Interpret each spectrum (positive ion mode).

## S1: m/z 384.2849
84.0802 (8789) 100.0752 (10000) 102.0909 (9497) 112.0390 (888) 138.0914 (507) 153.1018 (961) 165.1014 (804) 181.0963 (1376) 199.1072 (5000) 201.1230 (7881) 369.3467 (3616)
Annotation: Ion formula probably C20H38N3O4+. RT = 13.4 min.
Annotated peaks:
84.0802 C5H10N+
100.0752 C5H10NO+
102.0909 C5H12NO+
112.0390 C5H6NO2+
138.0914 C8H12NO+
153.1018 C8H13N2O+
165.1014 C9H13N2O+
181.0963 C9H13N2O2+
199.1072 C9H15N2O3+
201.1230 C9H17N2O3+

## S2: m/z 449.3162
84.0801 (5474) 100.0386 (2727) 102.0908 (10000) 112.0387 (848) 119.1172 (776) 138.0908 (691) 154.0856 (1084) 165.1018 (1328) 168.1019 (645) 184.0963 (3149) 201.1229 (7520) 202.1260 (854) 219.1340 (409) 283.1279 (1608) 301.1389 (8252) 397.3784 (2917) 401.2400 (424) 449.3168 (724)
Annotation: By mass alone: 119.1172 C5H15N2O+, 112.0387 C5H6NO2+, 100.0386 C4H6NO2+, 84.0801 C5H10N+. RT = 14.2 min

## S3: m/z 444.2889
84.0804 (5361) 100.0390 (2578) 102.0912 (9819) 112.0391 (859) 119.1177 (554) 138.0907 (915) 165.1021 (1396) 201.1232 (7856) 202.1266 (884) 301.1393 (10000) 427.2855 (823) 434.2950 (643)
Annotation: By mass alone: 119.1177 C5H15N2O+, 112.0391 C5H6NO2+, 100.0390 C4H6NO2+, 84.0804 C5H10N+. RT = 10.9 min

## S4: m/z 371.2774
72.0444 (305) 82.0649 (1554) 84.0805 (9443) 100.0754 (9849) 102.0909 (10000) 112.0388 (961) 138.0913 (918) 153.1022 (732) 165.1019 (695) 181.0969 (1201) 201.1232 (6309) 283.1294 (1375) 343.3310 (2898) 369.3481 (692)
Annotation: By mass alone: 112.0388 C5H6NO2+, 84.0805 C5H10N+, 82.0649 C5H8N+. RT = 13.1 min

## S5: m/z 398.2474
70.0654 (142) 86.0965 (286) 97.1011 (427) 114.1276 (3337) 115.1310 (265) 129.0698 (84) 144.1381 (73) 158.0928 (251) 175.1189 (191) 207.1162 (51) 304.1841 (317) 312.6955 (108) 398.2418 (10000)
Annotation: By mass alone: 114.1276 C7H16N+, 97.1011 C7H13+, 86.0965 C5H12N+. Candidate ion formulas, none certain: C20H36N3O3S+, score 0.41. RT = 10.3 min

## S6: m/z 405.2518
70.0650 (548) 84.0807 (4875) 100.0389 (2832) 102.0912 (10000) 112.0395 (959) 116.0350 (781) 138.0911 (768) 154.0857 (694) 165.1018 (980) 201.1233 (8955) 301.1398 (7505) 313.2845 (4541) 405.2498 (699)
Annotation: By mass alone: 116.0350 C4H6NO3+, 112.0395 C5H6NO2+, 100.0389 C4H6NO2+, 84.0807 C5H10N+, 70.0650 C4H8N+. RT = 11.2 min

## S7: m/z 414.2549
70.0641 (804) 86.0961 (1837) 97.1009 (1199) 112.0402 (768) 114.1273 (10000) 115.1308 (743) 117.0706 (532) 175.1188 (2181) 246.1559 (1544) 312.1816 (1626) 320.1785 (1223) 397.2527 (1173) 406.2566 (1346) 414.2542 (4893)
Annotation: By mass alone: 117.0706 C9H9+, 114.1273 C7H16N+, 112.0402 C5H6NO2+, 97.1009 C7H13+, 86.0961 C5H12N+, 70.0641 C4H8N+. RT = 8.9 min

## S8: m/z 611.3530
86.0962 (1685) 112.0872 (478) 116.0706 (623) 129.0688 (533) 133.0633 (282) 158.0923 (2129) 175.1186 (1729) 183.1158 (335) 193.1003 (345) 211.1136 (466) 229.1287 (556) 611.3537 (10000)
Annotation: By mass alone: 116.0706 C5H10NO2+, 86.0962 C5H12N+. RT = 9.6 min

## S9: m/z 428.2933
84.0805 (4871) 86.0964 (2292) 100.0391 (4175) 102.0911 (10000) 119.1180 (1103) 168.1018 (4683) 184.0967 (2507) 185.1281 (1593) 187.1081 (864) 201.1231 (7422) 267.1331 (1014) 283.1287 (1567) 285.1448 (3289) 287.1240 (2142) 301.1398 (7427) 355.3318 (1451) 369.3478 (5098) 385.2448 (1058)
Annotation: By mass alone: 119.1180 C5H15N2O+, 100.0391 C4H6NO2+, 86.0964 C5H12N+, 84.0805 C5H10N+. RT = 13.0 min

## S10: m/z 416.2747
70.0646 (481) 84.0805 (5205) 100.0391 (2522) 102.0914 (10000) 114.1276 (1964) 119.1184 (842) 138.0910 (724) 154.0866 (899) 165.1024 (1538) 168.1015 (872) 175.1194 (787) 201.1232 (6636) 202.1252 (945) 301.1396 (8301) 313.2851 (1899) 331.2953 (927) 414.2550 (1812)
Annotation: By mass alone: 154.0866 C8H12NO2+, 119.1184 C5H15N2O+, 114.1276 C7H16N+, 100.0391 C4H6NO2+, 84.0805 C5H10N+. Candidate ion formulas, none certain: C20H38N3O6+, score 0.20. RT = 9.8 min

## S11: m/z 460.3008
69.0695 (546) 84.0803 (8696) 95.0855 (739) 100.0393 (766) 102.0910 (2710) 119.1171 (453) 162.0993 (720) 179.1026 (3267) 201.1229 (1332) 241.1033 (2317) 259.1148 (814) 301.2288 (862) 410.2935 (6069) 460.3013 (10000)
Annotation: By mass alone: 119.1171 C5H15N2O+, 100.0393 C4H6NO2+, 95.0855 C7H11+, 84.0803 C5H10N+, 69.0695 C5H9+. RT = 14.3 min

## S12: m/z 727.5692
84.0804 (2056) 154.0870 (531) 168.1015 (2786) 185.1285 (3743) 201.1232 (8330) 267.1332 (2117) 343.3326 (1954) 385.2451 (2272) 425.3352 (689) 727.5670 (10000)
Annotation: By mass alone: 154.0870 C8H12NO2+, 84.0804 C5H10N+. RT = 12.1 min

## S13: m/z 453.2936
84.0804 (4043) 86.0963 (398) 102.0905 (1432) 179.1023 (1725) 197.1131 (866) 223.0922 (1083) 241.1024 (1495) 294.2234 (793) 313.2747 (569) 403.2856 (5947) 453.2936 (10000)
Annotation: By mass alone: 86.0963 C5H12N+, 84.0804 C5H10N+. RT = 13.8 min

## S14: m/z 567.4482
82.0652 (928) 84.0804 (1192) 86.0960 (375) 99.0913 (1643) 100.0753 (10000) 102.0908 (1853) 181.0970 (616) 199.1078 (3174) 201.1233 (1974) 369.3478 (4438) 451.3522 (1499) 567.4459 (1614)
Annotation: Ion formula probably C31H59N4O5+. RT = 13.9 min.
Annotated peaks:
82.0652 C5H8N+
84.0804 C5H10N+
99.0913 C5H11N2+
100.0753 C5H10NO+
102.0908 C5H12NO+
181.0970 C9H13N2O2+
199.1078 C9H15N2O3+
201.1233 C9H17N2O3+
369.3478 C22H45N2O2+
451.3522 C26H47N2O4+
567.4459 C31H59N4O5+ (precursor)

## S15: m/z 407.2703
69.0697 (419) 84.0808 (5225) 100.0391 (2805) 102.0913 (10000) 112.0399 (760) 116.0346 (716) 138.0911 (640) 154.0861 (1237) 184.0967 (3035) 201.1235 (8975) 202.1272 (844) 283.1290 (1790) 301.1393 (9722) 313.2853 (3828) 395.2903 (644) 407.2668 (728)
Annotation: By mass alone: 116.0346 C4H6NO3+, 112.0399 C5H6NO2+, 100.0391 C4H6NO2+, 84.0808 C5H10N+. RT = 11.1 min

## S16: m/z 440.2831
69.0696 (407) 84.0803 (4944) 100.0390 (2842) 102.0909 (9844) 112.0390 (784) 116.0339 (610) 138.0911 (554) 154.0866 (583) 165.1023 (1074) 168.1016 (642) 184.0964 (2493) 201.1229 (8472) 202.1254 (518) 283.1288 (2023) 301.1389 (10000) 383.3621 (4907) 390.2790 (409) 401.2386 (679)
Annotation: By mass alone: 154.0866 C8H12NO2+, 116.0339 C4H6NO3+, 112.0390 C5H6NO2+, 100.0390 C4H6NO2+, 84.0803 C5H10N+. RT = 13.8 min

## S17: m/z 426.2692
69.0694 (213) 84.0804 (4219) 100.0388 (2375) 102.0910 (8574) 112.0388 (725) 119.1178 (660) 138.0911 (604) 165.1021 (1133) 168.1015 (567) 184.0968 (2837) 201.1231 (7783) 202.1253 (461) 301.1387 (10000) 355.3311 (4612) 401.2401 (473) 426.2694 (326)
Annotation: By mass alone: 119.1178 C5H15N2O+, 112.0388 C5H6NO2+, 100.0388 C4H6NO2+, 84.0804 C5H10N+. RT = 12.6 min

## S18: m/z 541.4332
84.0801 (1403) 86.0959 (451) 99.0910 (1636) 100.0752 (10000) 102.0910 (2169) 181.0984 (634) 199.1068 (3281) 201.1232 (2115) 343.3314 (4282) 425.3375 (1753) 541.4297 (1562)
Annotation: By mass alone: 99.0910 C5H11N2+, 84.0801 C5H10N+. Candidate ion formulas, none certain: C27H62N2O6P+, score 0.38. RT = 13.5 min

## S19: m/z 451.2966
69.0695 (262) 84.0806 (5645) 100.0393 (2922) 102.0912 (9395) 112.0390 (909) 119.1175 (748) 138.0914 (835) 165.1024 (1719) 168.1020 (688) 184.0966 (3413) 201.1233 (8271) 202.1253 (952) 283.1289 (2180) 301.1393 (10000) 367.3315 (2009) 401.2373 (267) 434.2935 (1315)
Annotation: By mass alone: 119.1175 C5H15N2O+, 112.0390 C5H6NO2+, 100.0393 C4H6NO2+, 84.0806 C5H10N+. RT = 11.4 min

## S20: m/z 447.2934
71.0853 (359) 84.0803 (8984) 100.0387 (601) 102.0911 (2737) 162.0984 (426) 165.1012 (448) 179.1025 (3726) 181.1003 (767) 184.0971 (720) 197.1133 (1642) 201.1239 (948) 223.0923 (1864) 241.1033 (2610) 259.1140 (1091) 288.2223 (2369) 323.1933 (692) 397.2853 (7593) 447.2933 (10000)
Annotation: By mass alone: 100.0387 C4H6NO2+, 84.0803 C5H10N+. RT = 14.0 min

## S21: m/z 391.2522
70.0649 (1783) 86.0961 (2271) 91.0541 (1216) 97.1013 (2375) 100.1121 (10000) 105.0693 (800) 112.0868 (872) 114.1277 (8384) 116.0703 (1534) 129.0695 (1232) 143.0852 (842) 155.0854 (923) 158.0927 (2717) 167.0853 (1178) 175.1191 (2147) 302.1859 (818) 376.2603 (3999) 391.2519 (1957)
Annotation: By mass alone: 155.0854 C12H11+, 143.0852 C11H11+, 129.0695 C10H9+, 116.0703 C5H10NO2+, 114.1277 C7H16N+, 105.0693 C8H9+, 100.1121 C6H14N+, 97.1013 C7H13+, 91.0541 C7H7+, 86.0961 C5H12N+, 70.0649 C4H8N+. RT = 9.8 min

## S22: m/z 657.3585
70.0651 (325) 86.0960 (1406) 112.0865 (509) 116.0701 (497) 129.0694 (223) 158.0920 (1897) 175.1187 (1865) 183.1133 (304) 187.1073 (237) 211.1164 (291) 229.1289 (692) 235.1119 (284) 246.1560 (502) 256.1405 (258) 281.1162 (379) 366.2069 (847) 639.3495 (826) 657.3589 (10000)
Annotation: Neutral losses: H2O to 639.3495. By mass alone: 158.0920 C6H12N3O2+, 129.0694 C10H9+, 116.0701 C5H10NO2+, 112.0865 C5H10N3+, 86.0960 C5H12N+, 70.0651 C4H8N+. RT = 8.5 min

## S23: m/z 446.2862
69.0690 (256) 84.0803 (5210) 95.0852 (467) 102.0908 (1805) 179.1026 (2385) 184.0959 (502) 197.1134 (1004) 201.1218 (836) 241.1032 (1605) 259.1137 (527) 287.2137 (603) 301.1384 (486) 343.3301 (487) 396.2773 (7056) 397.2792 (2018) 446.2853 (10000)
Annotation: By mass alone: 95.0852 C7H11+, 84.0803 C5H10N+. RT = 13.1 min

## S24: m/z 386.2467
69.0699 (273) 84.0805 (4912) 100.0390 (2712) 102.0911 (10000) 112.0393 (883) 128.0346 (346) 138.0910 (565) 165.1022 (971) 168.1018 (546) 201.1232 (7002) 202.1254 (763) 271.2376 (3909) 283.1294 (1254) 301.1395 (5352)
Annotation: By mass alone: 112.0393 C5H6NO2+, 100.0390 C4H6NO2+, 84.0805 C5H10N+. RT = 9.6 min

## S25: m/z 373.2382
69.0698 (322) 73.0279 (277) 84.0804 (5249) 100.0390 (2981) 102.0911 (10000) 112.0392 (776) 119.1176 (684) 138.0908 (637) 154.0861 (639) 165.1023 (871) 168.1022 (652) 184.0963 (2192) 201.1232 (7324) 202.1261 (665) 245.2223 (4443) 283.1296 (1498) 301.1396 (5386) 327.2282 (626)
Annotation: By mass alone: 119.1176 C5H15N2O+, 112.0392 C5H6NO2+, 100.0390 C4H6NO2+, 84.0804 C5H10N+. RT = 8.9 min

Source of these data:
Sample origin: Pleionea
Acquired on: impact II
Study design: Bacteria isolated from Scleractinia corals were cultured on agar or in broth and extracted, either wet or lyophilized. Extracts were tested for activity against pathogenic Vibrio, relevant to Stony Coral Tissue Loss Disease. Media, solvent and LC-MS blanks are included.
Run details: strain: CnH1-48; extract: Lyophilized; medium: agar
Data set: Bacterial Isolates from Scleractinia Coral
